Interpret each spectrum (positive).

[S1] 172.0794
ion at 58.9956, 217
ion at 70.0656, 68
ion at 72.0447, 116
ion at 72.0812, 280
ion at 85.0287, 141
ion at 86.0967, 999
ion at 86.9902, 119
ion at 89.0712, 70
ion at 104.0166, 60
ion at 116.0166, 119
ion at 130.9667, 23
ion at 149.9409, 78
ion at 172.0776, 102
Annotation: Ion C8H14NOS+, likely [M+H]+ of C8H13NOS; structure open. Estimated probability 0.78. Retention 0.7 min.

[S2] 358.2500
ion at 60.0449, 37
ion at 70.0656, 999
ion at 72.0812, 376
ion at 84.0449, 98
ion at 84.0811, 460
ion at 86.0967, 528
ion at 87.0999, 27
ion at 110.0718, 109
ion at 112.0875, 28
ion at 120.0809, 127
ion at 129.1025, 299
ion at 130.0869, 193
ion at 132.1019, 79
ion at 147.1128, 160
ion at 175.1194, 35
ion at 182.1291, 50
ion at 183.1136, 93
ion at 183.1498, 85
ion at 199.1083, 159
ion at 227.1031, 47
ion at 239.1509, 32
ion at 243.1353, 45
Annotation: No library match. No confident formula. Low-mass fragments fit 129.1025 C6H13N2O+, 86.0967 C5H12N+, 84.0811 C5H10N+, 72.0812 C4H10N+, 70.0656 C4H8N+. Possible markers: 86.0967 (leucine or isoleucine immonium), 84.0811 (lysine or pipecolate immonium), 70.0656 (proline immonium). Retention 1.9 min.

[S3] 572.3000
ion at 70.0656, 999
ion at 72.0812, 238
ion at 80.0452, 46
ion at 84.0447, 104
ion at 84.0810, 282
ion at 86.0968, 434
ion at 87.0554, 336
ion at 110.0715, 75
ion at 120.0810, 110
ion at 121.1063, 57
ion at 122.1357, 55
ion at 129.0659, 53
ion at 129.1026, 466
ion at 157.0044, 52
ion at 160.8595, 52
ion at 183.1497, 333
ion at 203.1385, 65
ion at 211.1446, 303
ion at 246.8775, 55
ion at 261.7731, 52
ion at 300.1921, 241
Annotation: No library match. Ranked ion formulas (unconfirmed): C27H46N3O8S+, score 0.12. Low-mass fragments fit 129.1026 C6H13N2O+, 87.0554 C3H7N2O+, 86.0968 C5H12N+, 84.0810 C5H10N+, 70.0656 C4H8N+. Possible markers: 86.0968 (leucine or isoleucine immonium), 84.0810 (lysine or pipecolate immonium), 70.0656 (proline immonium). Retention 2.1 min.

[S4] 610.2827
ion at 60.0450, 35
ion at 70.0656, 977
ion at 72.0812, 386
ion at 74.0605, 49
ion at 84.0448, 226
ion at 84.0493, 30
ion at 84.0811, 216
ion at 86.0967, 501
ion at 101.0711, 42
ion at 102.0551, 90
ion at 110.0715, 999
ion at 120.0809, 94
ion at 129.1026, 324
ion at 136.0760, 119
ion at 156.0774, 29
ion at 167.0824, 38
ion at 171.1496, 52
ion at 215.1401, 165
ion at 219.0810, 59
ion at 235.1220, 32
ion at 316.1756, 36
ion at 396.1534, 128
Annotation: Ion formula probably C24H41N7NaO10+. This ion alone may not settle the call. Estimated probability 0.57. Retention 2.4 min.

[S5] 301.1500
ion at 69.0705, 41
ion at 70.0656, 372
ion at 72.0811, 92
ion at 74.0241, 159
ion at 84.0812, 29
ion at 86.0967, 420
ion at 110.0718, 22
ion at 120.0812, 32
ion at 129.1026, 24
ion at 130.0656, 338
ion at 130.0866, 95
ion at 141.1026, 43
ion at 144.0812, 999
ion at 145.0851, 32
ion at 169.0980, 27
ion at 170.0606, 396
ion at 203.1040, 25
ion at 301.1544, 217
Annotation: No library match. No confident formula. Low-mass fragments fit 144.0812 C10H10N+, 130.0656 C9H8N+, 86.0967 C5H12N+, 74.0241 C2H4NO2+, 70.0656 C4H8N+. Possible markers: 130.0656 (indole methylene), 86.0967 (leucine or isoleucine immonium), 70.0656 (proline immonium). Retention 3.0 min.

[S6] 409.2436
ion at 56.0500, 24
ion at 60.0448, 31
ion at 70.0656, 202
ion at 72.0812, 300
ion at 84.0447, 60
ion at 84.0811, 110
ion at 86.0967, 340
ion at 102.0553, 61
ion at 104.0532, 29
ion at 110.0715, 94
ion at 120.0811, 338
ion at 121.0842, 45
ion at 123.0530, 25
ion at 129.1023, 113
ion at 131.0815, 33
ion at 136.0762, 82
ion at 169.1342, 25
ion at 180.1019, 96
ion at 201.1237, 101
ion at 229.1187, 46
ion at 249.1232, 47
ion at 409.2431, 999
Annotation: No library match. Ranked ion formulas (unconfirmed): C20H33N4O5+, score 0.54. The first would be C20H32N4O5 as [M+H]+. Under C20H33N4O5+: peaks explained: 120.0811 C8H10N+, 86.0967 C5H12N+, 72.0812 C4H10N+, 70.0656 C4H8N+. Retention 3.1 min.

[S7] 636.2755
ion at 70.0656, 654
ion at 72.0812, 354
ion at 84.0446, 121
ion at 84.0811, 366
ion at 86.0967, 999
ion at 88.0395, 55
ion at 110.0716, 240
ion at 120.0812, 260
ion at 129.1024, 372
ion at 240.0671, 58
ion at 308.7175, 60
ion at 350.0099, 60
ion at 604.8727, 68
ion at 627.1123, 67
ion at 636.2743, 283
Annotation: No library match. No confident formula. Low-mass fragments fit 129.1024 C6H13N2O+, 86.0967 C5H12N+, 84.0811 C5H10N+, 72.0812 C4H10N+, 70.0656 C4H8N+. Possible markers: 86.0967 (leucine or isoleucine immonium), 84.0811 (lysine or pipecolate immonium), 70.0656 (proline immonium). Retention 4.1 min.

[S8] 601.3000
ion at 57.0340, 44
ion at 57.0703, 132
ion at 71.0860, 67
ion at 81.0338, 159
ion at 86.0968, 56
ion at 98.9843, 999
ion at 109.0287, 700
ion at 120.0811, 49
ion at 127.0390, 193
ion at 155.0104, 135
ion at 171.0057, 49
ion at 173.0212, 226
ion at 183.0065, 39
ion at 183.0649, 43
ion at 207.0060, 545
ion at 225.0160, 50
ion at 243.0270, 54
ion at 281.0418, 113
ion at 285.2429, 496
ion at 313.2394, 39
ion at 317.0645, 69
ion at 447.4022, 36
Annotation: Fragment formulas: 285.2429 C17H33O3+, 207.0060 C6H8O6P+, 109.0287 C6H5O2+, 98.9843 H4O4P+. A weak lead: PI 17:0, C26H49O13P, [M+H]+. Estimated probability 0.53. Retention 5.6 min.

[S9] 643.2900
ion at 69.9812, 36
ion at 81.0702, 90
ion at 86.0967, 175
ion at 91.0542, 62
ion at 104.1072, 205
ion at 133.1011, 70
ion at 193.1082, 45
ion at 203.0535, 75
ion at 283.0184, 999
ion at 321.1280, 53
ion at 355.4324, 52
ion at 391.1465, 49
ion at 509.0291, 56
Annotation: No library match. No confident formula. Low-mass fragments fit 133.1011 C10H13+, 104.1072 C5H14NO+, 91.0542 C7H7+, 86.0967 C5H12N+, 81.0702 C6H9+. Possible markers: 104.1072 (choline), 86.0967 (leucine or isoleucine immonium). Retention 5.9 min.

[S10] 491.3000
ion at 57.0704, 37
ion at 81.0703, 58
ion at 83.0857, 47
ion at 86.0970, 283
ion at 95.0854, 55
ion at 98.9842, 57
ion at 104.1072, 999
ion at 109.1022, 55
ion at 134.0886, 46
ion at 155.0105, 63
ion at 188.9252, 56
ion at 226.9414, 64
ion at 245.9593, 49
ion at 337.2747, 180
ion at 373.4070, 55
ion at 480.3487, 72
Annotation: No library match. No confident formula. Low-mass fragments fit 104.1072 C5H14NO+, 95.0854 C7H11+, 86.0970 C5H12N+, 81.0703 C6H9+. Possible markers: 104.1072 (choline), 86.0970 (leucine or isoleucine immonium). Retention 6.6 min.

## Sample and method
Organism: Mus musculus
MS platform: Q Exactive
This injection: method: reverse phase C18, positive ESI, Q Exactive; extract: methanol-water (1:1); material: stomach
Dataset: ABX 3D Mouse Plates 1-16
